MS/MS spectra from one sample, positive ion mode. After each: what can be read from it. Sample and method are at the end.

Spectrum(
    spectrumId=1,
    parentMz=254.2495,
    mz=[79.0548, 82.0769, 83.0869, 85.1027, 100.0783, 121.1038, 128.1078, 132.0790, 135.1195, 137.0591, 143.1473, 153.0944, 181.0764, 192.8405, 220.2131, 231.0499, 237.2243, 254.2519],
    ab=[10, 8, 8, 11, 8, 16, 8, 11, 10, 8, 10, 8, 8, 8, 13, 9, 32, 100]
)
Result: Mass differences fit NH3 to 237.2243. No formula scored well. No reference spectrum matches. tR 9.4 min.

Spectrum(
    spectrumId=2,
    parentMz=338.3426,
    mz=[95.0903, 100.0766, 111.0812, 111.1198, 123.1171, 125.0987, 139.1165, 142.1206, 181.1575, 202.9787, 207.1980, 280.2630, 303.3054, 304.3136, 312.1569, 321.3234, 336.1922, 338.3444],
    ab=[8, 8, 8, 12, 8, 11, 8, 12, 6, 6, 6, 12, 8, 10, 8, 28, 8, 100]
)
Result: Best ion formula, uncertain: C22H44NO+. tR 9.7 min.

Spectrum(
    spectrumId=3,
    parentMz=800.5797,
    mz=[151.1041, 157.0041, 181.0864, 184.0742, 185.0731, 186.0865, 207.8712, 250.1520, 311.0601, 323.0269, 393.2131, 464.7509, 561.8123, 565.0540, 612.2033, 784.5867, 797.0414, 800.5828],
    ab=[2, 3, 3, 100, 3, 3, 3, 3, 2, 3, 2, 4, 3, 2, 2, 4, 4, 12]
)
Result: Likely the lipid PC 36:3;O (C44H82NO9P, [M+H]+). (p = 0.74). tR 9.4 min.
Annotated peaks: 184.0742: C5H15NO4P+; 800.5828: C44H83NO9P+ precursor

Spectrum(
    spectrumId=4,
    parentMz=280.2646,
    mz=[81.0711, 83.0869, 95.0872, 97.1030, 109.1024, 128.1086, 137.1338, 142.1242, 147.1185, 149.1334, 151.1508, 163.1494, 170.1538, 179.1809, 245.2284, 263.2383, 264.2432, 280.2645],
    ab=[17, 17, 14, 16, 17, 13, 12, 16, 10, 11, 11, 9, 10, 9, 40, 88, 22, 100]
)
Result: Tentatively the lipid FA 18:2 amide (C18H33NO, [M+H]+). (p = 0.56). tR 9.8 min.
Annotated peaks: 81.0711: C6H9+; 83.0869: C6H11+; 95.0872: C7H11+; 97.1030: C7H13+; 109.1024: C8H13+; 128.1086: C7H14NO+; 137.1338: C10H17+; 142.1242: C8H16NO+; 147.1185: C11H15+; 149.1334: C11H17+; 163.1494: C12H19+; 179.1809: C13H23+; 245.2284: C18H29+ (loss of H2O + NH3); 263.2383: C18H31O+ (loss of NH3); 280.2645: C18H34NO+ precursor

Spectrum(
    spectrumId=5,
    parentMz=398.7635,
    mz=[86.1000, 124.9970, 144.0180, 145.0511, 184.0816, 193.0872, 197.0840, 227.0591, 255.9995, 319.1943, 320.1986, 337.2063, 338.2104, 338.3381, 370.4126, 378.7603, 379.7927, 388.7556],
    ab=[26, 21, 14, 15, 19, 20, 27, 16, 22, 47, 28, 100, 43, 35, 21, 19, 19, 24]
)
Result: Mass differences fit HF to 378.7603. No formula scored well. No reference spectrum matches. tR 9.7 min.

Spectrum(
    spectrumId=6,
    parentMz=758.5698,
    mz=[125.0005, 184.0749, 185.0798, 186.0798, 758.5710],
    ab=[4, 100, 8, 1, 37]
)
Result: Tentatively the lipid PC 34:2 (C42H80NO8P, [M+H]+). (p = 0.54). tR 9.5 min.
Annotated peaks: 125.0005: C2H6O4P+; 184.0749: C5H15NO4P+; 758.5710: C42H81NO8P+ precursor

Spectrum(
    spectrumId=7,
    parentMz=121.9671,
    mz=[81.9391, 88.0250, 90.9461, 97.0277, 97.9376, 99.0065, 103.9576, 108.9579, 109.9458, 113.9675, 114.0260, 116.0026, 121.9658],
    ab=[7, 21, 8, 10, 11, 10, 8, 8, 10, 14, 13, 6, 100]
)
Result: Likely inorganic or metal-containing ion. A better scan would help confirm this. (p = 0.75). tR 9.6 min.

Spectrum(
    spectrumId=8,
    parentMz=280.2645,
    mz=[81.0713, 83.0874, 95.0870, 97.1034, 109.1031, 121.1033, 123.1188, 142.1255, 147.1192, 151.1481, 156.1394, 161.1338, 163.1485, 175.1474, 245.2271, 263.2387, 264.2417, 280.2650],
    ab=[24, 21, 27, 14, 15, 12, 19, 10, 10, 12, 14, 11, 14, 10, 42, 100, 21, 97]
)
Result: Tentatively the lipid FA 18:2 amide (C18H33NO, [M+H]+). (p = 0.56). tR 9.6 min.
Annotated peaks: 81.0713: C6H9+; 95.0870: C7H11+; 123.1188: C9H15+; 156.1394: C9H18NO+; 163.1485: C12H19+; 245.2271: C18H29+ (loss of H2O + NH3); 263.2387: C18H31O+ (loss of NH3); 280.2650: C18H34NO+ precursor

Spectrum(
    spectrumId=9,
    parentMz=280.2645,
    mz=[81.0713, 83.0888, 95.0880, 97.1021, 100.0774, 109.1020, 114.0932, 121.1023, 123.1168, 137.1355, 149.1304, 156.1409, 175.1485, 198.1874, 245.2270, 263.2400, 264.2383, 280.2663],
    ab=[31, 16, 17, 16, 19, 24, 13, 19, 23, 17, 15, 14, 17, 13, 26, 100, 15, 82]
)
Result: Tentatively the lipid FA 18:2 amide (C18H33NO, [M+H]+). (p = 0.56). tR 9.6 min.
Annotated peaks: 81.0713: C6H9+; 97.1021: C7H13+; 100.0774: C5H10NO+; 109.1020: C8H13+; 114.0932: C6H12NO+; 121.1023: C9H13+; 198.1874: C12H24NO+ (loss of C6H10); 245.2270: C18H29+ (loss of H2O + NH3); 263.2400: C18H31O+ (loss of NH3); 280.2663: C18H34NO+ precursor

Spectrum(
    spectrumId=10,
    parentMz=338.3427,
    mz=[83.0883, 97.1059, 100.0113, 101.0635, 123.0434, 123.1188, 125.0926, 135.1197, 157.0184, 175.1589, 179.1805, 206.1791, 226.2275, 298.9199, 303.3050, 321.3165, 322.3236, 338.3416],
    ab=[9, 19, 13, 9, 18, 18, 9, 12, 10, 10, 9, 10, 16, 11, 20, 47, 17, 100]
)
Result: No formula scored well. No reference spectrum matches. tR 9.8 min.

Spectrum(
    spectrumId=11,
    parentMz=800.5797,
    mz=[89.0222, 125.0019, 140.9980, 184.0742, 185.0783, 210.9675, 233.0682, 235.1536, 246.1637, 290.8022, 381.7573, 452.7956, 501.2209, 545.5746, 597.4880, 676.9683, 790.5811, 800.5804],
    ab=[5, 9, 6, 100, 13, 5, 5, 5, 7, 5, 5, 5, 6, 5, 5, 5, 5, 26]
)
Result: Likely the lipid PC 36:3;O (C44H82NO9P, [M+H]+). (p = 0.74). tR 9.4 min.
Annotated peaks: 125.0019: C2H6O4P+; 184.0742: C5H15NO4P+; 597.4880: C32H70O7P+; 800.5804: C44H83NO9P+ precursor

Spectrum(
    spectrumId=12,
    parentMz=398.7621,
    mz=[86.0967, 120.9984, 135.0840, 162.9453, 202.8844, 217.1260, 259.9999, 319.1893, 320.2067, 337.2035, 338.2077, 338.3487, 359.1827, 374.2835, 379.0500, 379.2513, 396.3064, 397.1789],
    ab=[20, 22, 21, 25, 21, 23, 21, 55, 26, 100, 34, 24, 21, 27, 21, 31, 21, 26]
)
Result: No formula scored well. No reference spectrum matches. tR 9.7 min.

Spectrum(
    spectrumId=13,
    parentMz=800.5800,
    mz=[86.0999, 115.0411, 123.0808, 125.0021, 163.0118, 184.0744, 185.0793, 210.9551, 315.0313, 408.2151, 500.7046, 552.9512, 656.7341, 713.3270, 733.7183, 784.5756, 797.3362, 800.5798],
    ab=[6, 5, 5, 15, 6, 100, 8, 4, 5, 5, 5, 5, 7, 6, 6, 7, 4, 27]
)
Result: C44H83NO9P+; most likely C44H82NO9P as [M+H]+. No structure assigned. (p = 0.78). tR 9.4 min.
Annotated peaks: 123.0808: C8H11O+; 184.0744: C5H15NO4P+; 800.5798: C44H83NO9P+ precursor

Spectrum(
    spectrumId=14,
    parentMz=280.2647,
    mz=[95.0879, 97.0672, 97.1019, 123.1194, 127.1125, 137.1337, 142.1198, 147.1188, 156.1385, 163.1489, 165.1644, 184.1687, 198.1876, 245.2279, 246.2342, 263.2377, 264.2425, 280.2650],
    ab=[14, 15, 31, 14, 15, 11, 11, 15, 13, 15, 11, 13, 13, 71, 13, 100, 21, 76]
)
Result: Tentatively the lipid FA 18:2 amide (C18H33NO, [M+H]+). (p = 0.56). tR 9.7 min.
Annotated peaks: 97.1019: C7H13+; 127.1125: C8H15O+; 137.1337: C10H17+; 147.1188: C11H15+; 163.1489: C12H19+; 165.1644: C12H21+; 198.1876: C12H24NO+ (loss of C6H10); 245.2279: C18H29+ (loss of H2O + NH3); 263.2377: C18H31O+ (loss of NH3); 280.2650: C18H34NO+ precursor

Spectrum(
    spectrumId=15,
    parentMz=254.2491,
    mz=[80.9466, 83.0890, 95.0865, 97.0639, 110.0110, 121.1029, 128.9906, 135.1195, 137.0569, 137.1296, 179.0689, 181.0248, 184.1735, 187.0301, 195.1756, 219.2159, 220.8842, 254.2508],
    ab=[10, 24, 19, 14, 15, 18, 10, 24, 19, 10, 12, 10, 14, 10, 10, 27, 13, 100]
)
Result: Ion formula C16H32NO+; adduct and structure open. A better scan would help confirm this. tR 9.5 min.

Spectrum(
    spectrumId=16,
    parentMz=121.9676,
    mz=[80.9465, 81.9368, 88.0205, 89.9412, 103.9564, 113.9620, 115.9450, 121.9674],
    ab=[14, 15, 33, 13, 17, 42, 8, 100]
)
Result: Likely inorganic or metal-containing ion. (p = 0.80). tR 9.8 min.

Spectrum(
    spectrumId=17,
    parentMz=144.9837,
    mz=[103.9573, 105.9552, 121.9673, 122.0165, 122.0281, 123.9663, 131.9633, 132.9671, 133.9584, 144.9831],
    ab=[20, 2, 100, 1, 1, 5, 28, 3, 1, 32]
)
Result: Likely inorganic or metal-containing ion. (p = 0.80). tR 9.8 min.

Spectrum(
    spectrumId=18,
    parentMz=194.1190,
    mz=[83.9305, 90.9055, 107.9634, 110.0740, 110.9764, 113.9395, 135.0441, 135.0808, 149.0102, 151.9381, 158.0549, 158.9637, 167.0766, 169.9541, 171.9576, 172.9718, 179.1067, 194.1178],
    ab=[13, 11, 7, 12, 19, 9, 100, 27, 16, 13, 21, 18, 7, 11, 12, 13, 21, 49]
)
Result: Best ion formula, uncertain: C11H16NO2+. A better scan would help confirm this. tR 9.7 min.

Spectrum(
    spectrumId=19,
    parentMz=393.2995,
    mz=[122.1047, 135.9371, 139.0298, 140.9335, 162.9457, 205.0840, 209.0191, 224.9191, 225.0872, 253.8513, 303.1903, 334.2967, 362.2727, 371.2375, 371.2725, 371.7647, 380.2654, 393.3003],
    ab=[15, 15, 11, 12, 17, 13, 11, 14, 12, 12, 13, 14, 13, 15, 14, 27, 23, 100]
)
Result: Best ion formula, uncertain: C24H41O4+. A better scan would help confirm this. Much of the strong signal is not assigned to this ion. tR 9.8 min.

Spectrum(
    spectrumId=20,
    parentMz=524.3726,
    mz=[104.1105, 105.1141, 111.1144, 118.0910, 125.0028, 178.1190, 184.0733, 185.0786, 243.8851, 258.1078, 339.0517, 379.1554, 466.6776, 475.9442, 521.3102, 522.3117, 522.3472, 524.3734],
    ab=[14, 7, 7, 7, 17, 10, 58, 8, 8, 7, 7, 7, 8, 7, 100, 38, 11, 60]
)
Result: Ion formula C26H55NO7P+; adduct and structure open. Much of the strong signal is not assigned to this ion. tR 9.4 min.

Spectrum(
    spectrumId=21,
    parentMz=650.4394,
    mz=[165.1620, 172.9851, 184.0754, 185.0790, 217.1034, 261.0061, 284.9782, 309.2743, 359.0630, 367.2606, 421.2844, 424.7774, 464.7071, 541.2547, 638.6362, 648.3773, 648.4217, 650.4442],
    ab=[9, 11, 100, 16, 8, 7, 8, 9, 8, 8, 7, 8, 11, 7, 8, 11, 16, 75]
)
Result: Likely the lipid PC 25:1;O (C33H64NO9P, [M+H]+). (p = 0.74). tR 9.7 min.
Annotated peaks: 172.9851: C2H6O7P+; 184.0754: C5H15NO4P+; 217.1034: C17H13+; 650.4442: C33H65NO9P+ precursor

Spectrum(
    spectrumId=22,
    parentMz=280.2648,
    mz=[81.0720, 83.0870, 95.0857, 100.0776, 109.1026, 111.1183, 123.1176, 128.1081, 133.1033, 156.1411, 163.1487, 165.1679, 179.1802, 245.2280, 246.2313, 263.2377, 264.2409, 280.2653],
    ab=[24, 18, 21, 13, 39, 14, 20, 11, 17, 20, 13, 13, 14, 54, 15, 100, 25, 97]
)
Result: Tentatively the lipid FA 18:2 amide (C18H33NO, [M+H]+). (p = 0.56). tR 9.6 min.
Annotated peaks: 83.0870: C6H11+; 95.0857: C7H11+; 109.1026: C8H13+; 111.1183: C8H15+; 123.1176: C9H15+; 128.1081: C7H14NO+; 133.1033: C10H13+; 163.1487: C12H19+; 179.1802: C13H23+; 245.2280: C18H29+ (loss of H2O + NH3); 263.2377: C18H31O+ (loss of NH3); 280.2653: C18H34NO+ precursor

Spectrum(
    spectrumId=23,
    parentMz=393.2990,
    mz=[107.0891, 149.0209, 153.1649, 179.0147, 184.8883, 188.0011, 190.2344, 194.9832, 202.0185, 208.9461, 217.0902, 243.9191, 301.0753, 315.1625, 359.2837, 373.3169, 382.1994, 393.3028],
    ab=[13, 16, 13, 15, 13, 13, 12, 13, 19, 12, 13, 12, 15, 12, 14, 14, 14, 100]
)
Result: Best ion formula, uncertain: C24H41O4+. A better scan would help confirm this. Much of the strong signal is not assigned to this ion. tR 9.4 min.

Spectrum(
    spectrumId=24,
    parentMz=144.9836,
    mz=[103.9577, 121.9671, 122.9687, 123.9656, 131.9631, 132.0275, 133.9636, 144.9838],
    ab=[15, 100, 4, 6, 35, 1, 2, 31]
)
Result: Best ion formula, uncertain: C5H2N2NaS+. The call may need more than this one scan. Much of the strong signal is not assigned to this ion. tR 9.9 min.

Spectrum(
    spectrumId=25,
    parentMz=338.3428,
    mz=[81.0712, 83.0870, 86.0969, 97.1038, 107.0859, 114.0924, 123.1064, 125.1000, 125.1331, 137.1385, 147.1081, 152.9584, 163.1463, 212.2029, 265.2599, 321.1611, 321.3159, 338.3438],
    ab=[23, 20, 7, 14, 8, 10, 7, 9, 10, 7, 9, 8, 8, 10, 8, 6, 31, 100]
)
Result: Best ion formula, uncertain: C22H44NO+. tR 9.8 min.

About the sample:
Organism: Mus musculus
Acquired on: maXis 4G
Preparation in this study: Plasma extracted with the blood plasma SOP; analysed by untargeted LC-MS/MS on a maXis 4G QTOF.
Group: specific-pathogen-free mouse
Dataset: Nobel twin study blood plasma
MassIVE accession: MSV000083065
